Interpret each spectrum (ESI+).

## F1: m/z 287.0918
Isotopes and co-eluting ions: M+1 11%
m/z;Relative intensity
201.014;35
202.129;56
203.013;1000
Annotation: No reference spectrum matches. Tentative formulas, best first: C16H15O5+ (49% of fragment height). If right, neutral C16H14O5, [M+H]+. tR 81.4 min. Collision energy 35.

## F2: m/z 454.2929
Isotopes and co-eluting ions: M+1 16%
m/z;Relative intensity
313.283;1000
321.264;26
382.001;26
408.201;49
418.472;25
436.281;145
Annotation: Tentative composition C21H45NO7P+. This scan alone may not settle the call. tR 81.5 min. Collision energy 35.

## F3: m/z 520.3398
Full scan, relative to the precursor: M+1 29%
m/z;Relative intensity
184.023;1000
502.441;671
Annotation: Tentative composition C26H51NO7P+. This scan alone may not settle the call. tR 81.3 min. Collision energy 35.

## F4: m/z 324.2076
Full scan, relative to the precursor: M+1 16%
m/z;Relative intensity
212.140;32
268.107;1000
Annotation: Tentative composition C20H26N3O+. This scan alone may not settle the call. Some main peaks are unassigned, so the spectrum may be mixed. tR 81.4 min. Collision energy 35.

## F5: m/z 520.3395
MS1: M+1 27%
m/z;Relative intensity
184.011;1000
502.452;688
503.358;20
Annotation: Tentative composition C26H51NO7P+. This scan alone may not settle the call. tR 81.2 min. Collision energy 35.

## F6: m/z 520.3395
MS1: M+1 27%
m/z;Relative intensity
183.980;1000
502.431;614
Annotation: Tentative composition C26H51NO7P+. This scan alone may not settle the call. tR 81.2 min. Collision energy 35.

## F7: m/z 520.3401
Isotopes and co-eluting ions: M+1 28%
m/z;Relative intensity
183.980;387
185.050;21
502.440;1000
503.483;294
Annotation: Tentative composition C26H51NO7P+. Some main peaks are unassigned, so the spectrum may be mixed. tR 82.4 min. Collision energy 35.

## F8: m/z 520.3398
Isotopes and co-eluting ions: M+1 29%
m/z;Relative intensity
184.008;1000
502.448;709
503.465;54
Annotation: Tentative composition C26H51NO7P+. This scan alone may not settle the call. tR 81.3 min. Collision energy 35.

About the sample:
Listed for the study as a whole: Petroselinum crispum, blank sample
MS platform: LTQ-FT (Thermo Fisher Scientific)
Sample metadata: cultivar: Paramount; organism: Petroselinum crispum; tissue: shoot
Title: LC-MS analysis of parsley
Repository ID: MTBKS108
